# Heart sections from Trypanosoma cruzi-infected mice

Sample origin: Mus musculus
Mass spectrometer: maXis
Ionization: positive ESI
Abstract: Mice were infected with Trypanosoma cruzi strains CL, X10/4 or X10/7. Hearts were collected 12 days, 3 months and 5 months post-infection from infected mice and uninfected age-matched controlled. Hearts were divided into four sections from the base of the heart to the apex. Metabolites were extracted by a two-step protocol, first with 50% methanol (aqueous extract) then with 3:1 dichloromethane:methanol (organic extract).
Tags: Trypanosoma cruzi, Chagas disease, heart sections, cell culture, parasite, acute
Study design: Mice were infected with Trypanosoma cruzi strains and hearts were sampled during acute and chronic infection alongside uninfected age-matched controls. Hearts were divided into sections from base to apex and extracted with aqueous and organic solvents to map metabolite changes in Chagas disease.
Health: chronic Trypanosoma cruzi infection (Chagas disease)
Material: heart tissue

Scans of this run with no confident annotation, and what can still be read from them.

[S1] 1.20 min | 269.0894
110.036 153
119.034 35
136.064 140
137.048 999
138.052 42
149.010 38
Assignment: Likely Inosine, O=c1nc[nH]c2c1ncn2C1OC(CO)C(O)C1O (C10H12N4O5, [M+H]+). Likely class: Purine nucleosides.
Ranked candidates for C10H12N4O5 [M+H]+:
- Inosine, O=c1nc[nH]c2c1ncn2C1OC(CO)C(O)C1O (0.85)
- other (0.15)

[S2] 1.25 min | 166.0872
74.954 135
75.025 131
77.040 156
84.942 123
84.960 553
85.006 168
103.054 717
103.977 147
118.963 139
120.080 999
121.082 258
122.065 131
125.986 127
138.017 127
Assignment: Ion formula probably C9H12NO2+. A better scan would help confirm this. Some main peaks are unassigned, so the spectrum may be mixed.

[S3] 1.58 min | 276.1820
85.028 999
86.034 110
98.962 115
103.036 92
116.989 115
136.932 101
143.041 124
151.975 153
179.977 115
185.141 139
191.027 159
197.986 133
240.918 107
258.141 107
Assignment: Ion formula probably C13H26NO5+. A better scan would help confirm this. Some main peaks are unassigned, so the spectrum may be mixed.

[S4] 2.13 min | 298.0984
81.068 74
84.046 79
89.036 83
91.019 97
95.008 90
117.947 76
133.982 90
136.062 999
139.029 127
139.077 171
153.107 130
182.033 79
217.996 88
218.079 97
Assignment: [M+H]+ of C11H15N5O3S; best candidate, uncertain: 5'-methylthioadenosine, CSCC1OC(n2cnc3c(N)ncnc32)C(O)C1O. A better scan would help confirm this.
Ranked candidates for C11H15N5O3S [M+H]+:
- 5'-methylthioadenosine, CSCC1OC(n2cnc3c(N)ncnc32)C(O)C1O (0.53)
- CC1(n2cnc3c(N)ncnc32)OC(CO)C(O)C1S (0.03)
- CSC1C(O)C(CO)OC1n1cnc2c(N)ncnc21 (0.03)
- other (0.41)

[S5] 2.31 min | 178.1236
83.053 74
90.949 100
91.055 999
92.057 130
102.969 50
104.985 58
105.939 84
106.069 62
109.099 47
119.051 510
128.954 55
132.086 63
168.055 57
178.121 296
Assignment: Composition C11H16NO+; not identified further. A better scan would help confirm this.

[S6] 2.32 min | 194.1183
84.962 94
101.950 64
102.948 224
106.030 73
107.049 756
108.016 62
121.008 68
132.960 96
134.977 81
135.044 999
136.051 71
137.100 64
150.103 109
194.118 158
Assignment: Composition C11H16NO2+; not identified further.

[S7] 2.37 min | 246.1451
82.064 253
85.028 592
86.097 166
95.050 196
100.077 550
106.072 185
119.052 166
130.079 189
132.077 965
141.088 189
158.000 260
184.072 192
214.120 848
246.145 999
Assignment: Tentative formulas, best first: C10H20N3O4+ (60% of fragment height). Neutral losses: CH4O to 214.120. By mass alone: 86.097 C5H12N+.

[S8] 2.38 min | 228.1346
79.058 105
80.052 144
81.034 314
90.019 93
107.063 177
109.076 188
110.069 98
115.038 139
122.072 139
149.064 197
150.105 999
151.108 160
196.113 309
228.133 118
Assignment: Ion formula probably C10H18N3O3+. A better scan would help confirm this.

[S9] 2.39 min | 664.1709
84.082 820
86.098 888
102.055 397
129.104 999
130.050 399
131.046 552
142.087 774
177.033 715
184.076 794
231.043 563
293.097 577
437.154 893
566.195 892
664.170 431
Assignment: Neutral losses: H3PO4 to 566.195. By mass alone: 102.055 C4H8NO2+, 86.098 C5H12N+, 84.082 C5H10N+.

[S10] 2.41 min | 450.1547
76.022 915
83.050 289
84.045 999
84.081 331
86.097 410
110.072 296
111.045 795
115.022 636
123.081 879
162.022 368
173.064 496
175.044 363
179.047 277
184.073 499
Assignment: Tentative formulas, best first: C20H29NNaO7S+ (100% of fragment height). By mass alone: 86.097 C5H12N+, 84.081 C5H10N+, 84.045 C4H6NO+.

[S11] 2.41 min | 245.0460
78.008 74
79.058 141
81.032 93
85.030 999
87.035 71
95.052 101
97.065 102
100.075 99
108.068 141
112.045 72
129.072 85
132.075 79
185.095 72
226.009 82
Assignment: Not annotated.

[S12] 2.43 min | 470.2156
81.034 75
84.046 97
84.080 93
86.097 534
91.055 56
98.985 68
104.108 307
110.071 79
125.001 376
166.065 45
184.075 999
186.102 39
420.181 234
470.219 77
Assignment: Tentatively the lipid PC 11:1;O2 (C19H36NO10P, [M+H]+).

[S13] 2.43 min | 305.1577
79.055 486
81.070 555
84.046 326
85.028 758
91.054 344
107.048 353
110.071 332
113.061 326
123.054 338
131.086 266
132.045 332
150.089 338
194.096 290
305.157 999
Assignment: By mass alone: 84.046 C4H6NO+, 81.070 C6H9+, 79.055 C6H7+.

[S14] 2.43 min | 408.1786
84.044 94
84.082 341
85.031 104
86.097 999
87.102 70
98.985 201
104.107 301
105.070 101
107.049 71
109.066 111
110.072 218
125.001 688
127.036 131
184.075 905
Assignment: Ion formula probably C17H31NO8P+.

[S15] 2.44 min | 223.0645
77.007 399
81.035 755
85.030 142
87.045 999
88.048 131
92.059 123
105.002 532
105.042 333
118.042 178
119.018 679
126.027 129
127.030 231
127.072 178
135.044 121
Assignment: Neutral losses: C6H10O4 to 77.007. By mass alone: 87.045 C4H7O2+, 85.030 C4H5O2+, 81.035 C5H5O+.

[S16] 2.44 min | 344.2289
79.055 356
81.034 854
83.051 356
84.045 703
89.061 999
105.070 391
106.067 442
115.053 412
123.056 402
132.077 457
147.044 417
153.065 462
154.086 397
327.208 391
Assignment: Ion formula probably C14H34NO8+. A better scan would help confirm this.

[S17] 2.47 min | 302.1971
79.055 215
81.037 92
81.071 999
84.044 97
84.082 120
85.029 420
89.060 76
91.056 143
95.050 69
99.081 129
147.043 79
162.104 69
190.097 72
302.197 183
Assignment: C15H28NO5+; most likely C15H27NO5 as [M+H]+. No structure assigned. A better scan would help confirm this.

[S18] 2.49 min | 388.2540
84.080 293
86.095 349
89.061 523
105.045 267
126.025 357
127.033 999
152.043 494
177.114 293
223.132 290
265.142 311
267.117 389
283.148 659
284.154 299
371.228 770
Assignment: Ion formula probably C16H38NO9+. A better scan would help confirm this. Some main peaks are unassigned, so the spectrum may be mixed.

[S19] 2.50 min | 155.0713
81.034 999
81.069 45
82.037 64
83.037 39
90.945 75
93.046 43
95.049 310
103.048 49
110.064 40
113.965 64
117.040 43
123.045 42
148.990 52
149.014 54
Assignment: Composition C8H11O3+; not identified further. A better scan would help confirm this.
Ranked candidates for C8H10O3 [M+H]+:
- methyl 3-(furan-2-yl)propanoate, COC(=O)CCc1ccco1 (0.15)
- other (0.85)

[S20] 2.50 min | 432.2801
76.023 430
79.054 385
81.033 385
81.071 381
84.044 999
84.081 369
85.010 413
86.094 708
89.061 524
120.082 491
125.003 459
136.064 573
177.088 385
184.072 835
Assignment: By mass alone: 120.082 C8H10N+, 89.061 C4H9O2+, 81.071 C6H9+.

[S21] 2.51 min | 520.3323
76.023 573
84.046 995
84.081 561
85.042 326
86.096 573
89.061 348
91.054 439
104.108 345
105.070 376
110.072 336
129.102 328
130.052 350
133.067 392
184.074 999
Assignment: By mass alone: 86.096 C5H12N+, 84.081 C5H10N+, 84.046 C4H6NO+.

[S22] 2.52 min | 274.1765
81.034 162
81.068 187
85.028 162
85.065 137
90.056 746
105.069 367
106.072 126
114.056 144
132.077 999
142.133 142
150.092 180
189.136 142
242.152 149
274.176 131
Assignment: Ion formula probably C12H24N3O4+. Likely class: Carboxylic acids and derivatives. A better scan would help confirm this.

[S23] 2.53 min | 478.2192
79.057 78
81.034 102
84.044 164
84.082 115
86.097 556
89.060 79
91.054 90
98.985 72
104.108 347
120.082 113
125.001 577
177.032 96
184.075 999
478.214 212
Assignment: By mass alone: 104.108 C5H14NO+, 86.097 C5H12N+, 84.082 C5H10N+.

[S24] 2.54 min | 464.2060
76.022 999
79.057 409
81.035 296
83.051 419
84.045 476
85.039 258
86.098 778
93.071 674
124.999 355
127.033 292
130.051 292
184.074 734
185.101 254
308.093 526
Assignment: Tentative formulas, best first: C19H34N3O8S+ (91% of fragment height). By mass alone: 93.071 C7H9+, 86.098 C5H12N+, 84.045 C4H6NO+.

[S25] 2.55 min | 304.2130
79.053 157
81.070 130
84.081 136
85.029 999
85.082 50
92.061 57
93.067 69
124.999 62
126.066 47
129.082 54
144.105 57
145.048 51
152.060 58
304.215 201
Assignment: Tentatively the lipid CAR 8:0;O (C15H29NO5, [M+H]+).

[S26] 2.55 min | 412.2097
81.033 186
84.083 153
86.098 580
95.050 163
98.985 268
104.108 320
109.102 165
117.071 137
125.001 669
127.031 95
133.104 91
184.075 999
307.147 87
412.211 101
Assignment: Tentatively the lipid LPC 9:1;O (C17H34NO8P, [M+H]+).

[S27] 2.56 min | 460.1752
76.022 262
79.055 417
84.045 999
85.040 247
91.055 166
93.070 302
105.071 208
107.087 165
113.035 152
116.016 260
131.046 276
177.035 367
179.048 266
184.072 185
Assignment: Ion formula probably C19H30N3O8S+.
Ranked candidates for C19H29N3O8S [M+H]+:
- CCC=CC=CC(CC(=O)O)SCC(NC(=O)CCC(N)C(=O)O)C(=O)NCC(=O)O (in silico) (0.10)
- other (0.90)

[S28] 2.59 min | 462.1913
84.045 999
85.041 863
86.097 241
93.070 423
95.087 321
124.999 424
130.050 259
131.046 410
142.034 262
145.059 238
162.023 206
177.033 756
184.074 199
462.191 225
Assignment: C19H32N3O8S+; most likely C19H31N3O8S as [M+H]+. No structure assigned. Likely class: Carboxylic acids and derivatives.

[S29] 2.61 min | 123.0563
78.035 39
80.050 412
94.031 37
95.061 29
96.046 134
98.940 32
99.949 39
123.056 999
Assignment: [M+H]+ of C6H6N2O; probably Nicotinamide, NC(=O)c1cccnc1 or a near isomer. Likely class: Pyridines and derivatives.
Ranked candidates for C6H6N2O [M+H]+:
- Nicotinamide, NC(=O)c1cccnc1 (0.46)
- other (0.54)
